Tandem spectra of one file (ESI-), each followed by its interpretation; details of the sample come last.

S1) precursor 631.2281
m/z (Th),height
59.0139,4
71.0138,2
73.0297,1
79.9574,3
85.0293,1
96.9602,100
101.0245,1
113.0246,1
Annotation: Candidate ion formulas, none certain: C25H43O16S-, score 0.10. Collision energy 27.5.

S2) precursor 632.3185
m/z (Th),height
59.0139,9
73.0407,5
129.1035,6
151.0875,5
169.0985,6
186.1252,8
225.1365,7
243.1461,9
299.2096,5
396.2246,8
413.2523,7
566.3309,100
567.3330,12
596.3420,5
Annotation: Small ions: 169.0985 C8H13N2O2-, 151.0875 C8H11N2O-, 129.1035 C6H13N2O-, 73.0407 C2H5N2O-, 59.0139 C2H3O2-. Collision energy 27.5.

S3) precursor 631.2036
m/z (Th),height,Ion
59.0139,51,C2H3O2-
71.0139,17,C3H3O2-
73.0296,8,C3H5O2-
89.0246,11,C3H5O3-
96.9603,11,
101.0244,11,C4H5O3-
161.0246,15,C9H5O3-
164.0117,34,
207.0301,11,C10H7O5-
391.0753,12,
391.1279,10,
409.1299,15,C23H21O7-
571.1825,100,C29H31O12-
572.1844,10,
Annotation: Tentative composition C31H35O14-. Collision energy 27.5.

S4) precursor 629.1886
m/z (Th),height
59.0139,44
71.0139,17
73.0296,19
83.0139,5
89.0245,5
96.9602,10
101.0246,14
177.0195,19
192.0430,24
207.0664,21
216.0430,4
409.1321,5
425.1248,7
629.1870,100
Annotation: Candidate ion formulas, none certain: C31H33O14-, score 0.90. Top candidate: [M-H]- of C31H34O14. Under C31H33O14-: peaks explained: 425.1248 C23H21O8-, 207.0664 C11H11O4-, 177.0195 C9H5O4-, 101.0246 C4H5O3-, 89.0245 C3H5O3-, 83.0139 C4H3O2-, 73.0296 C3H5O2-, 71.0139 C3H3O2-, 59.0139 C2H3O2-. Collision energy 27.5.

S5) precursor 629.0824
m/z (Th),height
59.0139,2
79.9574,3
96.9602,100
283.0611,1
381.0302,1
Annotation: Reads as inorganic or metal-containing ion. Collision energy 27.5.

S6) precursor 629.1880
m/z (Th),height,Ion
59.0139,47,C2H3O2-
71.0139,18,C3H3O2-
73.0295,20,C3H5O2-
96.9602,21,
101.0245,14,C4H5O3-
157.0659,17,C11H9O-
175.0765,13,C11H11O2-
201.0560,20,C12H9O3-
219.0664,45,C12H11O4-
349.0722,16,C20H13O6-
364.0951,8,C21H16O6-•
379.1200,12,C22H19O6-
407.1136,16,C23H19O7-
629.1874,100,C31H33O14- (precursor)
Annotation: Ion C31H33O14-, likely [M-H]- of C31H34O14; structure open. Collision energy 27.5.

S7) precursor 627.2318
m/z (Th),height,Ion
59.0138,24,C2H3O2-
69.9812,4,
71.0139,16,C3H3O2-
85.0297,5,C4H5O2-
87.0087,6,C3H3O3-
89.0245,16,C3H5O3-
96.9601,4,
101.0245,16,C4H5O3-
113.0247,10,C5H5O3-
119.0352,8,C4H7O4-
309.1191,9,C12H21O9-
335.1160,4,
405.1217,3,
627.2327,100,C29H39O15- (precursor)
Annotation: Ion C29H39O15-, likely [M+HCOO]- of C28H38O13; structure open. Collision energy 27.5.
Chance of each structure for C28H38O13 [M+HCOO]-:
  COc1cc(C(OC2OC(CO)C(O)C(O)C2O)C(C)Oc2c(OC)cc(C=CCO)cc2OC)cc(OC)c1O (in silico): 0.10
  not listed: 0.90

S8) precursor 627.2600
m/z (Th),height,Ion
119.0503,8,C8H7O-
159.0453,77,C10H7O2-
163.0040,7,
206.0219,5,
225.0919,7,C15H13O2-
339.1608,10,C21H23O4-
361.2180,9,C25H29O2-
373.1791,9,
373.2188,51,C26H29O2-
389.1738,9,
417.2079,18,C27H29O4-
523.2485,7,C34H35O5-
595.2340,7,C36H35O8-
627.2603,100,C37H39O9- (precursor)
Annotation: Tentative composition C37H39O9-. Collision energy 27.5.
Chance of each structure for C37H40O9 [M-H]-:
  Resiniferatoxin, C=C(C)C12CC(C)C34OC(Cc5ccccc5)(OC1C3C=C(COC(=O)Cc1ccc(O)c(OC)c1)CC1(O)C(=O)C(C)=CC14)O2: 0.26
  not listed: 0.74

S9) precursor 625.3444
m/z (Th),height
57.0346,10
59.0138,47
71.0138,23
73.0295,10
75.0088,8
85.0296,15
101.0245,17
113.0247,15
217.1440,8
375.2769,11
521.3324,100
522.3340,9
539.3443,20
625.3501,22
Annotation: Precursor loses C3H2O3 to 539.3443. Small ions: 113.0247 C5H5O3-, 101.0245 C4H5O3-, 85.0296 C4H5O2-, 75.0088 C2H3O3-, 73.0295 C3H5O2-, 71.0138 C3H3O2-, 59.0138 C2H3O2-, 57.0346 C3H5O-. Often a marker: 113.0247 (hexuronic acid or hexose fragment); isomers are possible. Collision energy 27.5.

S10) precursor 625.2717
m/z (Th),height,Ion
59.0139,100,C2H3O2-
61.9883,70,
71.0140,38,C3H3O2-
78.9592,27,
85.0292,16,C4H5O2-
87.0452,17,C4H7O2-
89.0245,24,C3H5O3-
96.9604,18,
101.0245,37,C4H5O3-
113.0247,25,C5H5O3-
152.9958,23,
539.2723,42,C24H43O13-
581.2815,17,C26H45O14-
625.2628,47,
Annotation: Tentative composition C27H45O16-. Collision energy 27.5.

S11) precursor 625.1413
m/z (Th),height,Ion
151.0037,8,
199.0401,3,
227.0347,3,
243.0299,5,C13H7O5-
271.0249,59,
272.0290,4,
299.0198,100,
300.0260,17,
301.0354,42,C15H9O7-
302.0385,2,
462.0805,24,C21H18O12-•
463.0882,37,C21H19O12-
464.0914,4,
625.1411,81,C27H29O17- (precursor)
Annotation: Tentatively q-Gal-glu, O=c1c(OC2OC(CO)C(O)C(O)C2O)c(-c2ccc(O)c(O)c2)oc2cc(OC3OC(CO)C(O)C(O)C3O)cc(O)c12 or a related isomer (C27H30O17, [M-H]-). Class: Flavonoids. Collision energy 27.5.
Chance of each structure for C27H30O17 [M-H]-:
  q-Gal-glu, O=c1c(OC2OC(CO)C(O)C(O)C2O)c(-c2ccc(O)c(O)c2)oc2cc(OC3OC(CO)C(O)C(O)C3O)cc(O)c12: 0.65
  COC1OC(Oc2cc(O)c3c(=O)c(OC4OC(CO)C(O)C(O)C4O)c(-c4ccc(O)c(O)c4)oc3c2)C(O)C(O)C1O: 0.04
  not listed: 0.31

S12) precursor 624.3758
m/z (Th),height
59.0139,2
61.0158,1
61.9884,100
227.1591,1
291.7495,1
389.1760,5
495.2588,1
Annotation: Tentative composition C33H54NO10-. Collision energy 27.5.

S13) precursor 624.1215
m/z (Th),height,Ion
59.0138,7,C2H3O2-
61.9884,100,
71.0139,3,
101.0245,2,
137.0246,1,
213.0567,1,
255.0306,1,
298.0484,25,C16H10O6-•
299.0537,1,
313.0719,24,C17H13O6-
314.0766,2,
449.2779,2,
491.2848,3,
492.2922,2,
Annotation: Tentative composition C26H26NO17-. Class: Flavonoids. Collision energy 27.5.

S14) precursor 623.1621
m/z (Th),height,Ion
59.0139,6,C2H3O2-
71.0138,4,C3H3O2-
149.0453,3,C5H9O5-
298.0483,4,
311.0565,16,C17H11O6-
312.0642,42,C17H12O6-•
313.0673,4,
339.0518,4,C18H11O7-
355.0822,5,C19H15O7-
383.0774,34,C20H15O8-
413.0879,18,C21H17O9-
425.0860,3,
503.1197,16,C24H23O12-
623.1614,100,C28H31O16- (precursor)
Annotation: Tentatively COc1cc(-c2cc(=O)c3c(O)c(C4OC(CO)C(O)C(O)C4O)c(O)c(C4OC(CO)C(O)C(O)C4O)c3o2)ccc1O or a related isomer (C28H32O16, [M-H]-). Collision energy 27.5.
Chance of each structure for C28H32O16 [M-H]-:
  3,8-Di-C-glucopyranosyldiosmetin, COc1ccc(-c2oc3c(C4OC(CO)C(O)C(O)C4O)c(O)cc(O)c3c(=O)c2C2OC(CO)C(O)C(O)C2O)cc1O: 0.09
  COc1cc(-c2cc(=O)c3c(O)c(C4OC(CO)C(O)C(O)C4O)c(O)c(C4OC(CO)C(O)C(O)C4O)c3o2)ccc1O: 0.04
  COc1ccc(-c2cc(=O)c3c(O)c(C4OC(CO)C(O)C(O)C4O)c(O)c(C4OC(CO)C(O)C(O)C4O)c3o2)cc1O: 0.03
  not listed: 0.84

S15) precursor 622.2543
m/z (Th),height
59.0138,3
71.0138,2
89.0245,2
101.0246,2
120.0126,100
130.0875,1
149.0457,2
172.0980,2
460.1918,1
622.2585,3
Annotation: Candidate ion formulas, none certain: C27H44NO13S-, score 0.15. Collision energy 27.5.

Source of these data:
Organism listed for the study: Amorpha fruticosa
Instrument: Q Exactive
Study: Reference metabolome of Amorpha fruticosa, several tissues, redundant spectra removed
